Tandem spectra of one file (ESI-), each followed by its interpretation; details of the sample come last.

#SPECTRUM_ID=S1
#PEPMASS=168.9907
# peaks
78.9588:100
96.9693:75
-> [M-H]- of C3H7O6P; best candidate, uncertain: Glyceraldehyde 3-phosphate, O=CC(O)COP(=O)(O)O. Estimated probability 0.61. Observed at 77 s. CE 35.
Possible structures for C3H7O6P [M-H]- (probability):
  Glyceraldehyde 3-phosphate, O=CC(O)COP(=O)(O)O (61%)
  not listed (39%)

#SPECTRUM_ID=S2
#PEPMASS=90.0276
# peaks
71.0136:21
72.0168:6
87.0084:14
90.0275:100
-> [M-H]- of C3H6O3; best candidate, uncertain: Lactic acid, CC(O)C(=O)O. The selected precursor is its M+1 isotope peak. Estimated probability 0.66. Observed at 75 s. CE 35.

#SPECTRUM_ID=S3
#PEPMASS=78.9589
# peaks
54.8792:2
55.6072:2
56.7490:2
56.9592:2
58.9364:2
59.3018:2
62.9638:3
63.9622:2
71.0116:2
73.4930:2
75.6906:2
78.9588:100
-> Ion formula O3P-; adduct and structure open. May be an in-source fragment. Observed at 73 s. CE 35.

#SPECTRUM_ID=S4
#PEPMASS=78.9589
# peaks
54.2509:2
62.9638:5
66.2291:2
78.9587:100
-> Ion formula O3P-; adduct and structure open. May be an in-source fragment. Observed at 78 s. CE 35.

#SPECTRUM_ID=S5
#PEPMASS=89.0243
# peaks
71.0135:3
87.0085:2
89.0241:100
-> Precursor loses H2O to 71.0135. Likely formula C3H6O3 ([M-H]-, ion C3H5O3-). Likely class: Organooxygen compounds. A better scan would help confirm this. Estimated probability 0.79. Observed at 79 s. CE 35.
Possible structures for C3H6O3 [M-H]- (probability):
  Dihydroxyacetone, O=C(CO)CO (29%)
  Lactic acid, CC(O)C(=O)O (11%)
  not listed (60%)

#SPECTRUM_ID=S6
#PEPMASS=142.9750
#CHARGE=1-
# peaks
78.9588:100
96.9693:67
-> Precursor loses CH2O2 to 96.9693, CH2O2 + H2O to 78.9588. Ion formula probably CH4O6P-. Estimated probability 0.87. Observed at 79 s. CE 35.

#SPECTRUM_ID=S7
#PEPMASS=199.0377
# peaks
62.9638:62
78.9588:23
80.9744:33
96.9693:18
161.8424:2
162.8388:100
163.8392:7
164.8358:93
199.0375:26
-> Likely formula C5H13O6P ([M-H]-, ion C5H12O6P-). Some main peaks are unassigned, so the spectrum may be mixed. Observed at 73 s. CE 35.

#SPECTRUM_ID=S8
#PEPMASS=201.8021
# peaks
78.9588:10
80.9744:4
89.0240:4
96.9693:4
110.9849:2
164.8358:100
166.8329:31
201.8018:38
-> Reads as inorganic or metal-containing ion. Estimated probability 0.80. Observed at 73 s. CE 35.

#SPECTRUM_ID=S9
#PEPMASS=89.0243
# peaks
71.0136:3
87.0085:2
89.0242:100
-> Precursor loses H2O to 71.0136. [M-H]- of C3H6O3, probably Lactic acid, CC(O)C(=O)O. A better scan would help confirm this. Estimated probability 0.78. Observed at 76 s. CE 35.
Possible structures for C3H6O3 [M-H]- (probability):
  Lactic acid, CC(O)C(=O)O (78%)
  Dihydroxyacetone, O=C(CO)CO (5%)
  not listed (17%)

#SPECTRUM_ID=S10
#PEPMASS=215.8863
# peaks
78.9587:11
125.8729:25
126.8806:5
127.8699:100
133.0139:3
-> Reads as inorganic or metal-containing ion. Estimated probability 0.80. Observed at 76 s. CE 35.

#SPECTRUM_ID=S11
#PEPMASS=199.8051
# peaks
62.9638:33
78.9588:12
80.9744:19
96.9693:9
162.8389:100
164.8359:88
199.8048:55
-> Reads as inorganic or metal-containing ion. Estimated probability 0.80. Observed at 74 s. CE 35.

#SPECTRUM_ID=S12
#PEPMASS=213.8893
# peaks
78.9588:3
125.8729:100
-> Reads as inorganic or metal-containing ion. Estimated probability 0.80. Observed at 73 s. CE 35.

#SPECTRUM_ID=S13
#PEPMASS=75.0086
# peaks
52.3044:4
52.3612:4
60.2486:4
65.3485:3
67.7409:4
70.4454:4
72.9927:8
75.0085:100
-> Ion formula C2H3O3-; adduct and structure open. A better scan would help confirm this. Observed at 77 s. CE 35.

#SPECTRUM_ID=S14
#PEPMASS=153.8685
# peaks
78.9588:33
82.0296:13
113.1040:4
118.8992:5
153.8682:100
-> Reads as inorganic or metal-containing ion. A better scan would help confirm this. Estimated probability 0.78. Observed at 77 s. CE 35.

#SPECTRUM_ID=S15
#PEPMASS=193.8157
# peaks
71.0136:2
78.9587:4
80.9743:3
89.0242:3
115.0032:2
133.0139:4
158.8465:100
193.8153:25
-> Reads as inorganic or metal-containing ion. A better scan would help confirm this. Estimated probability 0.78. Observed at 75 s. CE 35.

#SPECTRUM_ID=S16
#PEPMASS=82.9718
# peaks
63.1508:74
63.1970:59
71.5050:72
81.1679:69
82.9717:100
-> Reads as inorganic or metal-containing ion. A better scan would help confirm this. Estimated probability 0.78. Observed at 76 s. CE 35.

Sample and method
Species: Homo sapiens
MS platform: Thermo Fusion Tribrid Orbitrap
Study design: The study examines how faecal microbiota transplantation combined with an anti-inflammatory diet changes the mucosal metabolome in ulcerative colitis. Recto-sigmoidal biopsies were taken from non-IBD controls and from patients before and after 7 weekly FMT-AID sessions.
Material: colon biopsy
Clinical group: ulcerative colitis
Treatment: before FMT-AID
This injection: sample source: Biopsy; factor: Pre-FMT
Study: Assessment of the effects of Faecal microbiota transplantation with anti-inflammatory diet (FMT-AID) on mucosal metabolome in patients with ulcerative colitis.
